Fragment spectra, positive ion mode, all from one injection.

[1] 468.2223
- 451.1940/692
- 433.2273/620
- 433.1781/999
- 419.1671/556
- 415.2159/715
- 415.1710/381
- 405.1886/738
- 387.2236/430
- 387.1754/539
- 373.1612/489
- 327.1595/366 [C20H23O4+ (C3H11NO5 lost)]
- 149.0961/382
- 135.0805/367
- 133.1013/424
- 121.1015/463
- 119.0857/454 [C9H11+]
- 107.0858/444 [C8H11+]
- 95.0860/401 [C7H11+]
ID: Ion formula C23H34NO9+; adduct and structure open. This scan alone may not settle the call. Observed at 449 s.

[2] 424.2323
- 407.2080/445
- 407.1609/666
- 389.1962/999 [C22H29O6+ (H2O + NH3 lost)]
- 389.1570/599
- 375.1397/349
- 371.1850/529 [C22H27O5+ (2 H2O + NH3 lost)]
- 361.2013/508 [C21H29O5+ (CH5NO2 lost)]
- 361.1632/422
- 357.1698/285 [C21H25O5+ (CH9NO2 lost)]
- 347.1483/265 [C19H23O6+ (C3H11NO lost)]
- 343.1902/477 [C21H27O4+ (CH7NO3 lost)]
- 343.1535/296 [C20H23O5+ (C2H11NO2 lost)]
- 329.1751/379 [C20H25O4+ (C2H9NO3 lost)]
- 329.1382/263 [C19H21O5+ (C3H13NO2 lost)]
- 311.1642/273 [C20H23O3+ (C2H11NO4 lost)]
- 301.1433/267
- 233.1531/294 [C15H21O2+ (C7H13NO5 lost)]
- 107.0859/273 [C8H11+]
ID: Ion C22H34NO7+, likely [M+NH4]+ of C22H30O7; structure open. Observed at 451 s.

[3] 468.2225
- 451.1924/819
- 433.2368/587
- 433.1757/999
- 419.1644/557
- 415.2169/583
- 415.1720/418
- 405.1885/644
- 391.1745/446 [C21H27O7+ (C2H7NO2 lost)]
- 387.2210/430
- 387.1765/583
- 373.1644/445 [C21H25O6+ (C2H9NO3 lost)]
- 159.1166/404
- 135.0806/390
- 133.1010/453
- 114.1281/937
- 109.0650/485 [C7H9O+]
- 107.0858/558 [C8H11+]
- 95.0859/437 [C7H11+]
ID: Ion formula C23H34NO9+; adduct and structure open. Observed at 455 s.

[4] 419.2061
- 419.2056/999 [C23H31O7+ precursor]
- 401.1949/361
- 383.1819/188
- 373.2015/215 [C22H29O5+ (CH2O2 lost)]
- 171.1164/184 [C13H15+]
- 161.0961/203
- 159.1168/183
- 149.0962/173
- 145.1016/189
- 135.0805/251
- 133.1011/218
- 123.0805/213
- 121.1013/249
- 119.0859/232 [C9H11+]
- 109.1012/173 [C8H13+]
- 109.0651/213 [C7H9O+]
- 107.0860/220 [C8H11+]
- 105.0703/176 [C8H9+]
ID: Ion C23H31O7+, likely [M+H]+ of C23H30O7; structure open. Observed at 455 s.

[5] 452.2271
- 435.2015/679 [C23H31O8+ (NH3 lost)]
- 417.2302/339
- 417.1872/999
- 403.1764/373 [C22H27O7+ (CH7NO lost)]
- 399.2248/379 [C20H33NO7+•]
- 399.1721/436
- 389.1971/539 [C22H29O6+ (CH5NO2 lost)]
- 385.1642/280 [C22H25O6+ (CH9NO2 lost)]
- 375.1802/315 [C21H27O6+ (C2H7NO2 lost)]
- 371.2275/288
- 371.1852/498 [C22H27O5+ (CH7NO3 lost)]
- 357.1697/367 [C21H25O5+ (C2H9NO3 lost)]
- 311.1648/277 [C20H23O3+ (C3H11NO5 lost)]
- 133.1011/298
- 119.0858/276 [C9H11+]
- 107.0859/255 [C8H11+]
- 95.0861/277 [C7H11+]
- 93.0703/254 [C7H9+]
ID: Ion formula C23H34NO8+; adduct and structure open. Observed at 457 s.

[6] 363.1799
- 363.1794/763 [C20H27O6+ precursor]
- 345.2070/255
- 345.1700/490 [C20H25O5+ (H2O lost)]
- 327.1596/212 [C20H23O4+ (2 H2O lost)]
- 317.1752/351 [C19H25O4+ (CH2O2 lost)]
- 303.1597/244 [C18H23O4+ (C2H4O2 lost)]
- 299.1647/310 [C19H23O3+ (CH2O2 + H2O lost)]
- 285.1490/284 [C18H21O3+ (C2H6O3 lost)]
- 271.1700/183 [C18H23O2+ (C2H4O4 lost)]
- 257.1541/249 [C17H21O2+ (C3H6O4 lost)]
- 243.1378/181 [C16H19O2+ (C4H8O4 lost)]
- 236.9980/303
- 203.0025/999
- 172.9920/327
- 171.1167/189 [C13H15+ (C7H12O6 lost)]
- 157.1009/189 [C12H13+]
- 119.0858/195 [C9H11+]
- 107.0859/199 [C8H11+]
ID: Ion C20H27O6+, likely [M+H]+ of C20H26O6; structure open. Observed at 457 s.

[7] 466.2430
- 449.2305/445
- 449.1762/434
- 431.2092/999
- 431.1613/258
- 417.1995/274
- 413.1938/599
- 403.2174/378
- 403.1659/322
- 385.2018/416 [C23H29O5+ (CH7NO3 lost)]
- 371.1873/255
- 159.1170/256
- 149.0963/232
- 133.1012/233
- 123.0805/239
- 121.1013/287
- 119.0857/233 [C9H11+]
- 107.0860/297 [C8H11+]
- 95.0861/272 [C7H11+]
ID: Ion C24H36NO8+, likely [M+NH4]+ of C24H32O8; structure open. Observed at 459 s.

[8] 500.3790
- 483.3499/55
- 233.1747/158 [C12H25O4+]
- 175.1329/399 [C9H19O3+]
- 151.0759/43 [C9H11O2+]
- 149.0963/55
- 145.1016/42
- 135.0808/63
- 133.1013/50
- 123.0807/43
- 121.1014/42
- 119.0857/46 [C9H11+]
- 117.0913/999 [C6H13O2+]
- 115.0756/149 [C6H11O2+]
- 109.0649/51 [C7H9O+]
- 107.0861/53 [C8H11+]
- 99.0809/50 [C6H11O+]
- 95.0860/61 [C7H11+]
- 93.0703/46 [C7H9+]
ID: Likely PPG (8), CC(O)COC(C)COC(C)COC(C)COC(C)COC(C)COC(C)COC(C)CO (C24H50O9, [M+NH4]+). Likely class: Organooxygen compounds. Observed at 461 s.
Chance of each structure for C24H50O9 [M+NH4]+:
  PPG (8), CC(O)COC(C)COC(C)COC(C)COC(C)COC(C)COC(C)COC(C)CO, p=72%
  OCCCOCCCOCCCOCCCOCCCOCCCOCCCOCCCO, p=5%
  CC(O)COC(C)COC(C)COC(C)COCC(C)OCC(C)OCC(C)OCC(C)O, p=4%
  something else, p=19%

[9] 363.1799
- 363.1794/999 [C20H27O6+ precursor]
- 345.2066/393
- 345.1690/539 [C20H25O5+ (H2O lost)]
- 327.1590/271 [C20H23O4+ (2 H2O lost)]
- 317.1748/352 [C19H25O4+ (CH2O2 lost)]
- 303.1590/267 [C18H23O4+ (C2H4O2 lost)]
- 299.1643/380 [C19H23O3+ (CH2O2 + H2O lost)]
- 285.1487/340 [C18H21O3+ (C2H6O3 lost)]
- 271.1689/251 [C18H23O2+ (C2H4O4 lost)]
- 257.1533/236 [C17H21O2+ (C3H6O4 lost)]
- 243.1377/289 [C16H19O2+ (C4H8O4 lost)]
- 229.1225/225 [C15H17O2+ (C5H10O4 lost)]
- 187.1117/227 [C13H15O+ (C7H12O5 lost)]
- 145.1012/219
- 133.1013/224
- 123.0806/226
- 119.0857/279 [C9H11+]
- 107.0858/288 [C8H11+]
ID: Ion C20H27O6+, likely [M+H]+ of C20H26O6; structure open. Observed at 463 s.

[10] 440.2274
- 423.2065/612
- 405.2302/309
- 405.1895/999
- 391.1773/564
- 387.2239/362
- 387.1746/415
- 377.1959/596 [C21H29O6+ (CH5NO2 lost)]
- 373.1643/561 [C21H25O6+ (CH9NO2 lost)]
- 359.1849/545 [C21H27O5+ (CH7NO3 lost)]
- 345.1698/577 [C20H25O5+ (C2H9NO3 lost)]
- 341.1749/302 [C21H25O4+ (CH9NO4 lost)]
- 327.1589/385 [C20H23O4+ (C2H11NO4 lost)]
- 285.1486/300
- 133.1013/309
- 123.0808/357
- 121.1015/345
- 107.0859/294 [C8H11+]
- 95.0860/333 [C7H11+]
ID: Ion C22H34NO8+, likely [M+NH4]+ of C22H30O8; structure open. Observed at 465 s.

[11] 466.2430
- 449.2283/390
- 449.1648/385
- 431.2086/999
- 431.1621/315
- 417.1978/292
- 413.2335/334
- 413.1888/470
- 403.2165/390
- 403.1732/290
- 385.2010/468 [C23H29O5+ (CH7NO3 lost)]
- 367.1899/281 [C23H27O4+ (CH9NO4 lost)]
- 325.1794/293 [C21H25O3+ (C3H11NO5 lost)]
- 133.1017/317
- 121.1013/334
- 119.0857/360 [C9H11+]
- 109.1016/294 [C8H13+]
- 107.0859/311 [C8H11+]
- 95.0858/284 [C7H11+]
ID: Ion C24H36NO8+, likely [M+NH4]+ of C24H32O8; structure open. Observed at 465 s.

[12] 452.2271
- 435.2021/639 [C23H31O8+ (NH3 lost)]
- 417.2305/466
- 417.1850/999
- 403.1757/354 [C22H27O7+ (CH7NO lost)]
- 399.2225/328
- 399.1737/259
- 389.1956/520 [C22H29O6+ (CH5NO2 lost)]
- 385.1630/629
- 371.2247/248
- 371.1835/412
- 357.1689/291 [C21H25O5+ (C2H9NO3 lost)]
- 339.1577/245
- 145.1015/230
- 133.1012/247
- 123.0805/243
- 121.1014/236
- 107.0857/292 [C8H11+]
- 95.0860/260 [C7H11+]
ID: Ion C23H34NO8+, likely [M+NH4]+ of C23H30O8; structure open. Observed at 469 s.

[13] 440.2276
- 423.2054/612
- 405.1897/999
- 391.1756/589 [C21H27O7+ (CH7NO lost)]
- 387.2229/312
- 387.1761/343
- 377.1986/475
- 377.1539/256
- 373.1643/326 [C21H25O6+ (CH9NO2 lost)]
- 363.1806/245 [C20H27O6+ (C2H7NO2 lost)]
- 359.1854/382 [C21H27O5+ (CH7NO3 lost)]
- 345.1700/442 [C20H25O5+ (C2H9NO3 lost)]
- 299.1643/269 [C19H23O3+ (C3H11NO5 lost)]
- 133.1012/311
- 123.0809/271
- 119.0859/289 [C9H11+]
- 107.0859/312 [C8H11+]
- 101.0602/892 [C5H9O2+]
- 95.0860/256 [C7H11+]
ID: Ion C22H34NO8+, likely [M+NH4]+ of C22H30O8; structure open. Observed at 471 s.

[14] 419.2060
- 419.2050/999 [C23H31O7+ precursor]
- 401.1940/322
- 383.1814/207
- 355.1903/230 [C22H27O4+ (CH2O2 + H2O lost)]
- 341.1747/205 [C21H25O4+ (C2H6O3 lost)]
- 189.0912/195 [C12H13O2+]
- 161.0964/207
- 159.1167/219
- 149.0962/198
- 135.0805/210
- 133.1012/219
- 121.1015/194
- 119.0857/274 [C9H11+]
- 109.1015/191 [C8H13+]
- 109.0652/249 [C7H9O+]
- 107.0858/332 [C8H11+]
- 95.0861/208 [C7H11+]
- 81.0704/190 [C6H9+]
ID: Ion C23H31O7+, likely [M+H]+ of C23H30O7; structure open. Observed at 474 s.

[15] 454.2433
- 437.2292/394
- 437.1671/295
- 419.2102/999
- 419.1642/368
- 405.1983/368
- 405.1435/344
- 401.1943/429
- 391.2176/358
- 391.1679/365
- 387.1807/385 [C22H27O6+ (CH9NO2 lost)]
- 373.2017/526 [C22H29O5+ (CH7NO3 lost)]
- 359.1858/314 [C21H27O5+ (C2H9NO3 lost)]
- 341.1749/334 [C21H25O4+ (C2H11NO4 lost)]
- 133.1010/346
- 121.1013/341
- 107.0860/350 [C8H11+]
- 101.0601/368 [C5H9O2+]
- 95.0859/315 [C7H11+]
ID: Ion C23H36NO8+, likely [M+NH4]+ of C23H32O8; structure open. Observed at 474 s.

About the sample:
Source given for the study: environmental samples
Instrument: Q Exactive
Preparation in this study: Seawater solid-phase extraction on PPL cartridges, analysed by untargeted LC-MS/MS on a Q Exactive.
Extract: PPL solid-phase extraction
Material: coastal sea water DOM
Study: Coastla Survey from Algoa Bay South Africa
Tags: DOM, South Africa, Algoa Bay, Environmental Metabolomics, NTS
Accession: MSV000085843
